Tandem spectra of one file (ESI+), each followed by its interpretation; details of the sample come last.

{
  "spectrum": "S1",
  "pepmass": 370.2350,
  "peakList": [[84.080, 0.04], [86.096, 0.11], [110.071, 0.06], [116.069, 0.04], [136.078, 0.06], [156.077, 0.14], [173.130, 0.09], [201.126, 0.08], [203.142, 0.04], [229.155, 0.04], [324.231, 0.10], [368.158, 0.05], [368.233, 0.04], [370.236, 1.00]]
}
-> Precursor loses CH2O2 to 324.231. Fragments: 324.231 C17H30N3O3+, 201.126 C9H17N2O3+, 173.130 C8H17N2O2+, 156.077 C6H10N3O2+, 110.071 C5H8N3+, 86.096 C5H12N+. Best ion formula, uncertain: C18H32N3O5+. RT 2.5 min.

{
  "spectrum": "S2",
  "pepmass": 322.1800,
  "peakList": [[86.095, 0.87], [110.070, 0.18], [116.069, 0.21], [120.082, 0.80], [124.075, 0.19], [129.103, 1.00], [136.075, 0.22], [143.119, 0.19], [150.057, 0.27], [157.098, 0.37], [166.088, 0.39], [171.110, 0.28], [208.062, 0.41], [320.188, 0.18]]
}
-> Ion C16H24N3O4+, likely [M+H]+ of C16H23N3O4; structure open. This scan alone may not settle the call. RT 2.5 min.

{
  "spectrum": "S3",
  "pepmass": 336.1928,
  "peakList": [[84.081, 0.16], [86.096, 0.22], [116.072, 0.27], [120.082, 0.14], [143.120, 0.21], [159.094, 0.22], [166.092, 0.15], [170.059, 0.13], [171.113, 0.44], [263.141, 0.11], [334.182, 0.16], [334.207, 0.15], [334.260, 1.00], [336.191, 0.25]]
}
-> Best ion formula, uncertain: C17H26N3O4+. This scan alone may not settle the call. RT 2.5 min.

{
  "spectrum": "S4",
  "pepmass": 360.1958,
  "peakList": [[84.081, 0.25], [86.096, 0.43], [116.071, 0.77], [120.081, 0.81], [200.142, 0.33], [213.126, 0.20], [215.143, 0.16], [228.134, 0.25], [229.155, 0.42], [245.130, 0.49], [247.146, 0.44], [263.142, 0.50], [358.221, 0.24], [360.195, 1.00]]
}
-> [M+H]+ of C19H25N3O4; a weak lead is Pro-Phe-Pro, O=C(NC(Cc1ccccc1)C(=O)N1CCCC1C(=O)O)C1CCCN1 or something close to it. This scan alone may not settle the call. RT 2.5 min.
Chance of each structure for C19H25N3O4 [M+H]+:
Pro-Phe-Pro, O=C(NC(Cc1ccccc1)C(=O)N1CCCC1C(=O)O)C1CCCN1 (0.36)
something else (0.64)

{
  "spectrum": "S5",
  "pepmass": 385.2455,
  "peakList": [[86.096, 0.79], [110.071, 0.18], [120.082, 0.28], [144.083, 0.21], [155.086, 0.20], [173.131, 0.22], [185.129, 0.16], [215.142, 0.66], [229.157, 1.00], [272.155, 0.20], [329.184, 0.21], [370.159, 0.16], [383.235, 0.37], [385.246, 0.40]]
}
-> Precursor loses C4H8 to 329.184. Ion C18H33N4O5+, likely [M+H]+ of C18H32N4O5; structure open. Class: Polypeptides. This scan alone may not settle the call. RT 2.5 min.

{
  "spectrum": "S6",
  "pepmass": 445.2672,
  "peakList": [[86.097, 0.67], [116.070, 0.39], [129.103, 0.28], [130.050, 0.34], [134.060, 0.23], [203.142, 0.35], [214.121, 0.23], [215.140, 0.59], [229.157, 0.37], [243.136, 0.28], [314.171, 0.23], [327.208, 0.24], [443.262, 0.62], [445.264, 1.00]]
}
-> Ion C20H37N4O7+, likely [M+H]+ of C20H36N4O7; structure open. This scan alone may not settle the call. RT 2.5 min.

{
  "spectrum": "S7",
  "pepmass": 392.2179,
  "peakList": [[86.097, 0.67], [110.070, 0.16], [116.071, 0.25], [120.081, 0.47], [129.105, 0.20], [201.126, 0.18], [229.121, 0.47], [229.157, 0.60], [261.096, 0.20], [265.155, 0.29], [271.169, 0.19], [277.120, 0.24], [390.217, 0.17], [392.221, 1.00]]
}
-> Ion C20H30N3O5+, likely [M+H]+ of C20H29N3O5; structure open. This scan alone may not settle the call. RT 2.5 min.
Chance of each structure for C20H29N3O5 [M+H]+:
Tyr-Pro-Ile, CCC(C)C(NC(=O)C1CCCN1C(=O)C(N)Cc1ccc(O)cc1)C(=O)O (0.06)
Tyr-Pro-Leu, CC(C)CC(NC(=O)C1CCCN1C(=O)C(N)Cc1ccc(O)cc1)C(=O)O (0.05)
something else (0.89)

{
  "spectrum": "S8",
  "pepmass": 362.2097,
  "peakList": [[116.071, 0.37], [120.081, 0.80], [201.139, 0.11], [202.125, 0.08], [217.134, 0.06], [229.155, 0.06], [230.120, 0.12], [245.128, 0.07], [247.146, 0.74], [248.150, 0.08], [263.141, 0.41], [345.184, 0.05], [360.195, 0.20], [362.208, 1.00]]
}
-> Main product ions: 263.141 C14H19N2O3+, 247.146 C14H19N2O2+, 120.081 C8H10N+. [M+H]+ of C19H27N3O4; a weak lead is Val-Phe-Pro, CC(C)C(N)C(=O)NC(Cc1ccccc1)C(=O)N1CCCC1C(=O)O or something close to it. RT 2.6 min.

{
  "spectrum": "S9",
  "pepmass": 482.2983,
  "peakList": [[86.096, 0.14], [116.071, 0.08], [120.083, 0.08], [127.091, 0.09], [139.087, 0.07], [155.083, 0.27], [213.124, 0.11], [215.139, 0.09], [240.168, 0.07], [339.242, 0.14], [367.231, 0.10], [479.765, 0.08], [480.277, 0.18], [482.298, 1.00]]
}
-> Ion C23H40N5O6+, likely [M+H]+ of C23H39N5O6; structure open. This scan alone may not settle the call. RT 2.6 min.

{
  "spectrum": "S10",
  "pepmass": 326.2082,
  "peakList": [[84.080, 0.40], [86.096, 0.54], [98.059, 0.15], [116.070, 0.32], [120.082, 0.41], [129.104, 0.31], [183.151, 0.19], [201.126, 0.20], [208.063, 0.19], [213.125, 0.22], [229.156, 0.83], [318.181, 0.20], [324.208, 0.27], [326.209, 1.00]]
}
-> Peaks explained: 229.156 C11H21N2O3+, 120.082 C8H10N+, 116.070 C5H10NO2+, 86.096 C5H12N+. Best ion formula, uncertain: C16H28N3O4+. RT 2.6 min.
Chance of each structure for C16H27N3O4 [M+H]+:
Ile-Pro-Pro, CCC(C)C(N)C(=O)N1CCCC1C(=O)N1CCCC1C(=O)O (0.10)
Leu-Pro-Pro, CC(C)CC(N)C(=O)N1CCCC1C(=O)N1CCCC1C(=O)O (0.05)
Pro-Ile-Pro, CCC(C)C(NC(=O)C1CCCN1)C(=O)N1CCCC1C(=O)O (0.04)
CC(C)C(NC(=O)C1CCN(C(=O)C2CCCN2)CC1)C(=O)O (0.03)
something else (0.78)

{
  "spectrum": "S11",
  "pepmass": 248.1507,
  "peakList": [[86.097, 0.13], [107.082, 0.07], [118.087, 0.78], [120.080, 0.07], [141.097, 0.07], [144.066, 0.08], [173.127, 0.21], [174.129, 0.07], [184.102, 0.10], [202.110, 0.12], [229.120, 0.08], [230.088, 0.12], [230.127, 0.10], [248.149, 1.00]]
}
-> Precursor loses C2H6O to 202.110, C6H10O5 to 86.097. Ion C11H22NO5+, likely [M+H]+ of C11H21NO5; structure open. This scan alone may not settle the call. RT 2.6 min.

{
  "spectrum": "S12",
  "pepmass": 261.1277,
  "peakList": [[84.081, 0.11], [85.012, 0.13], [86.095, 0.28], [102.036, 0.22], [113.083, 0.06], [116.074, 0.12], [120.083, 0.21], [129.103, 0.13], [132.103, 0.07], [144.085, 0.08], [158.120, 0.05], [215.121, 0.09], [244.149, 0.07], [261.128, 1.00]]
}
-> Precursor loses CH2O2 to 215.121. Main product ions: 102.036 C4H8NS+, 85.012 C4H5S+. Best ion formula, uncertain: C11H21N2O3S+. RT 2.6 min.

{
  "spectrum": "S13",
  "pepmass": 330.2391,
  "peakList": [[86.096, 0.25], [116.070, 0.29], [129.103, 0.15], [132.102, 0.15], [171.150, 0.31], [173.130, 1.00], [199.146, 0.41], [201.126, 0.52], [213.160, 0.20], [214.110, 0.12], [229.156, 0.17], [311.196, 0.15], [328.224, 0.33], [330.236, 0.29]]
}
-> Assigned ions: 201.126 C9H17N2O3+, 199.146 C10H19N2O2+, 173.130 C8H17N2O2+, 171.150 C9H19N2O+. Best ion formula, uncertain: C16H32N3O4+. RT 2.6 min.

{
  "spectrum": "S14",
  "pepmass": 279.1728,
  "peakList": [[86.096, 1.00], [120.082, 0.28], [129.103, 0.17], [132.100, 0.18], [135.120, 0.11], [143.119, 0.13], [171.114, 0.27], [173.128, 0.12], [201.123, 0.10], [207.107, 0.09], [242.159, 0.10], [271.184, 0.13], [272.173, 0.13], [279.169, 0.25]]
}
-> Fragment formulas: 171.114 C8H15N2O2+, 120.082 C8H10N+, 86.096 C5H12N+. Best ion formula, uncertain: C15H23N2O3+. RT 2.6 min.
Chance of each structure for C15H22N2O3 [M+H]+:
tolycaine, CCN(CC)CC(=O)Nc1c(C)cccc1C(=O)OC (0.10)
something else (0.90)

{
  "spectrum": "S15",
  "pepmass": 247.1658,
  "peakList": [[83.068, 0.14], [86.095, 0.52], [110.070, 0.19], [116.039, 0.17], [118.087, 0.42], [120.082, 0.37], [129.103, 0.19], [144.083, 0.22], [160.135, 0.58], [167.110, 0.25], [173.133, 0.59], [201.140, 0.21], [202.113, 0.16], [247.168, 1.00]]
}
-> Ion formula C11H23N2O4+; adduct and structure open. This scan alone may not settle the call. Much of the strong signal is not assigned to this ion. RT 2.6 min.

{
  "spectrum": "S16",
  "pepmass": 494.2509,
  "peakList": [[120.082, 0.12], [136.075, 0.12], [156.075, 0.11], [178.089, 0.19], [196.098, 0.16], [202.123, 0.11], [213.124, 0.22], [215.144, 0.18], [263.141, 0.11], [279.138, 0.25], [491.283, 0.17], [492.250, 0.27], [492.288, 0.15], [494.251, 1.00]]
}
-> Fragments with one fitting formula: 120.082 C8H10N+. RT 2.6 min.

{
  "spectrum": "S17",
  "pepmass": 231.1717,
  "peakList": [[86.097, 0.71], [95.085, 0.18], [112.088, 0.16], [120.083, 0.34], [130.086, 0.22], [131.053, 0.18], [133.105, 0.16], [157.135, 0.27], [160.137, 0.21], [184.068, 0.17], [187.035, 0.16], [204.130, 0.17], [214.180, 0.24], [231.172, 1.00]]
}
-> Assigned ions: 157.135 C8H17N2O+, 130.086 C6H12NO2+, 95.085 C7H11+, 86.097 C5H12N+. Best ion formula, uncertain: C11H23N2O3+. RT 2.7 min.

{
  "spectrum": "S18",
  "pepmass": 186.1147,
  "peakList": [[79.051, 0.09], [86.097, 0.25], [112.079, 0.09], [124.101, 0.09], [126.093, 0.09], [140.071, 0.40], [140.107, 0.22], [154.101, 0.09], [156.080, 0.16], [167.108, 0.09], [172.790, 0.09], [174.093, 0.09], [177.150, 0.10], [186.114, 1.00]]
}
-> Precursor loses C2H4O2 to 126.093. Ion formula C9H16NO3+; adduct and structure open. This scan alone may not settle the call. RT 2.7 min.

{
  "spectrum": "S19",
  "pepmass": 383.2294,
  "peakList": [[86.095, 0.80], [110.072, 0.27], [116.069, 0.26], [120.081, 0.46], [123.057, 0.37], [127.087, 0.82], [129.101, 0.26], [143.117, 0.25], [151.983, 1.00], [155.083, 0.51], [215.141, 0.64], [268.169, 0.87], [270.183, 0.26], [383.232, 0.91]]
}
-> Ion C18H31N4O5+, likely [M+H]+ of C18H30N4O5; structure open. RT 2.7 min.

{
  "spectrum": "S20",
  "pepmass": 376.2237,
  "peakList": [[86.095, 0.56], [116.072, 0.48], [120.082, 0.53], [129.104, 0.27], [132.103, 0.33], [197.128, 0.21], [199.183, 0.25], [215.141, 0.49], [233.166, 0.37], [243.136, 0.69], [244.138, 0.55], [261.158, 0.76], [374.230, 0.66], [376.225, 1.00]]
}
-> Ion C20H30N3O4+, likely [M+H]+ of C20H29N3O4; structure open. This scan alone may not settle the call. RT 2.7 min.

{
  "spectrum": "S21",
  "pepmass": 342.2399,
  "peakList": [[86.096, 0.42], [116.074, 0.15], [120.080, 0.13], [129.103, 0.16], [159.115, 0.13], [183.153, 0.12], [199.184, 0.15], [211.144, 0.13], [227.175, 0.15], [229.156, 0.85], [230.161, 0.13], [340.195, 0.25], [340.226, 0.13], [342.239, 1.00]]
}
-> Fragments: 229.156 C11H21N2O3+, 227.175 C12H23N2O2+, 211.144 C11H19N2O2+, 129.103 C6H13N2O+, 86.096 C5H12N+. Ion C17H32N3O4+, likely [M+H]+ of C17H31N3O4; structure open. RT 2.7 min.
Chance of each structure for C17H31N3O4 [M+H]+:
diprotin A, CCC(C)C(N)C(=O)N1CCCC1C(=O)NC(C(=O)O)C(C)CC (0.20)
Leu-Ile-Pro, CCC(C)C(NC(=O)C(N)CC(C)C)C(=O)N1CCCC1C(=O)O (0.08)
Ile-Ile-Pro, CCC(C)C(N)C(=O)NC(C(=O)N1CCCC1C(=O)O)C(C)CC (0.07)
Ile-Leu-Pro, CCC(C)C(N)C(=O)NC(CC(C)C)C(=O)N1CCCC1C(=O)O (0.05)
Leu-Pro-Ile, CCC(C)C(NC(=O)C1CCCN1C(=O)C(N)CC(C)C)C(=O)O (0.05)
something else (0.55)

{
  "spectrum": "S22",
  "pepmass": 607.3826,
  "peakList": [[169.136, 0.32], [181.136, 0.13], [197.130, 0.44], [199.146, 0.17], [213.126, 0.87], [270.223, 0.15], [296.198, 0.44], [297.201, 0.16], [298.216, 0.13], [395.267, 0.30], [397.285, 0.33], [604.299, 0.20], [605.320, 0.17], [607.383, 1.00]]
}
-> Assigned ions: 296.198 C15H26N3O3+, 213.126 C10H17N2O3+. Best ion formula, uncertain: C30H51N6O7+. RT 2.7 min.
Chance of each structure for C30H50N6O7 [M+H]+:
CC(C)C(NC(=O)C1CCCN1)C(=O)NC(C(=O)NC(C(=O)N1CCCC1C(=O)N1CCCC1C(=O)O)C(C)C)C(C)C (0.35)
something else (0.65)

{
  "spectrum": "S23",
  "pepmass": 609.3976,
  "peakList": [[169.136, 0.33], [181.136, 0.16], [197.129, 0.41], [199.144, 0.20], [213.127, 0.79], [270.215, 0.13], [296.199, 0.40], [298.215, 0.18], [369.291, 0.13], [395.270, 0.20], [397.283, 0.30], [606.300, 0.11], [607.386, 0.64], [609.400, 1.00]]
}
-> Main product ions: 296.199 C15H26N3O3+, 197.129 C10H17N2O2+. Ion C30H53N6O7+, likely [M+H]+ of C30H52N6O7; structure open. RT 2.7 min.

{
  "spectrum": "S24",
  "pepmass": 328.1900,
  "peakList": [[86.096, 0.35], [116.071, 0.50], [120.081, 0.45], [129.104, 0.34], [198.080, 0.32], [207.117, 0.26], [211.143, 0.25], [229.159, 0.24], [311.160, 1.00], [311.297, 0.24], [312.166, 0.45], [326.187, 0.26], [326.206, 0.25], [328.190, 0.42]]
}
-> Best ion formula, uncertain: C15H26N3O5+. This spectrum alone may not be enough to confirm it. RT 2.7 min.

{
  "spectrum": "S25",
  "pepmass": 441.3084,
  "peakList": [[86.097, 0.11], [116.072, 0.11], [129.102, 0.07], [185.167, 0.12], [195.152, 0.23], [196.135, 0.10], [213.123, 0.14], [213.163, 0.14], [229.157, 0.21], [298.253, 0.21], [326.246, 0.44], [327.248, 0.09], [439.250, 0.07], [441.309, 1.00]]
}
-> Main product ions: 326.246 C17H32N3O3+, 229.157 C11H21N2O3+, 213.123 C10H17N2O3+. Best ion formula, uncertain: C22H41N4O5+. RT 2.8 min.

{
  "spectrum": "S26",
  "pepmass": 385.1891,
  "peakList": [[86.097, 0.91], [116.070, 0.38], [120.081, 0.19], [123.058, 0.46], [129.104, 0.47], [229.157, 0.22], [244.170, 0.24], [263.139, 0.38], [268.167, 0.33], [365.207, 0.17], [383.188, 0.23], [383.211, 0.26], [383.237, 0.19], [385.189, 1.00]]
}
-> Precursor loses C2H8NO4P to 244.170. Fragments with one fitting formula: 129.104 C6H13N2O+, 120.081 C8H10N+, 116.070 C5H10NO2+, 86.097 C5H12N+. RT 2.8 min.

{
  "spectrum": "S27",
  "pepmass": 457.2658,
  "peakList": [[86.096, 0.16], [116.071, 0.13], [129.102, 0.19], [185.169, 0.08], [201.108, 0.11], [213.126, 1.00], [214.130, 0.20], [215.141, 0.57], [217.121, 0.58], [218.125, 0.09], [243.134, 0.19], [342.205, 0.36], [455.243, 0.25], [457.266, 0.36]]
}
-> Best ion formula, uncertain: C21H37N4O7+. This scan alone may not settle the call. RT 2.8 min.

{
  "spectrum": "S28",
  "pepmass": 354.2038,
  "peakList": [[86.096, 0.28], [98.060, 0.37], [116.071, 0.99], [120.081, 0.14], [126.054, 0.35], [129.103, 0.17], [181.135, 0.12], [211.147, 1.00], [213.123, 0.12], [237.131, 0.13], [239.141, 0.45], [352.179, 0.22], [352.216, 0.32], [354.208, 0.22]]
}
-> Best ion formula, uncertain: C17H28N3O5+. RT 2.8 min.

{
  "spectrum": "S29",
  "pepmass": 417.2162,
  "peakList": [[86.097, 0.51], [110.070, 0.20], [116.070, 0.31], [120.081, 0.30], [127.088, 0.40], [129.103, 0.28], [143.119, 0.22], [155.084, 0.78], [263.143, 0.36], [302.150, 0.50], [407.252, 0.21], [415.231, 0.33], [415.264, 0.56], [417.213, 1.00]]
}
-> Ion C21H29N4O5+, likely [M+H]+ of C21H28N4O5; structure open. This scan alone may not settle the call. RT 2.8 min.

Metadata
Species: Mus musculus
Instrument: maXis
Preparation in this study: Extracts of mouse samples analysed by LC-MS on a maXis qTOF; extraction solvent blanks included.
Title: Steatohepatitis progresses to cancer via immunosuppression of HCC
Tags: HCC, NAFLD, NASH
